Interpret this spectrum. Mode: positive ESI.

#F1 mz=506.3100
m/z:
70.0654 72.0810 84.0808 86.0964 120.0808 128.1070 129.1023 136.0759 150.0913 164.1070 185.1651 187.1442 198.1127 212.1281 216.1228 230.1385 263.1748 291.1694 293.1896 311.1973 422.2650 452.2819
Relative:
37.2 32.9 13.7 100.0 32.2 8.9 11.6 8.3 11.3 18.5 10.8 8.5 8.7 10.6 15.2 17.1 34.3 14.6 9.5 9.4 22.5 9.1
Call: Tentative composition C23H44N3O9+. The call may need more than this one scan. tR 148 s.
Fragment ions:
70.0654 C4H8N+
72.0810 C4H10N+
84.0808 C5H10N+
86.0964 C5H12N+
120.0808 C8H10N+
128.1070 C7H14NO+
129.1023 C6H13N2O+
136.0759 C8H10NO+
150.0913 C9H12NO+
164.1070 C10H14NO+
185.1651 C10H21N2O+
187.1442 C9H19N2O2+
198.1127 C10H16NO3+
212.1281 C11H18NO3+
216.1228 C10H18NO4+
230.1385 C11H20NO4+
263.1748 C15H23N2O2+
311.1973 C16H27N2O4+
422.2650 C22H36N3O5+ (CH8O4 lost)
452.2819 C21H42NO9+ (C2H2N2 lost)

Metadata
Species: Mus musculus
Instrument: Q Exactive
Run details: method: RPLC positive mode Q Exactive; time: age 14 weeks; health: obstructive sleep apnea model; medium: high-fat diet; genotype: Ldlr knockout; treatment: intermittent hypoxia and hypercapnia; material: feces
Dataset: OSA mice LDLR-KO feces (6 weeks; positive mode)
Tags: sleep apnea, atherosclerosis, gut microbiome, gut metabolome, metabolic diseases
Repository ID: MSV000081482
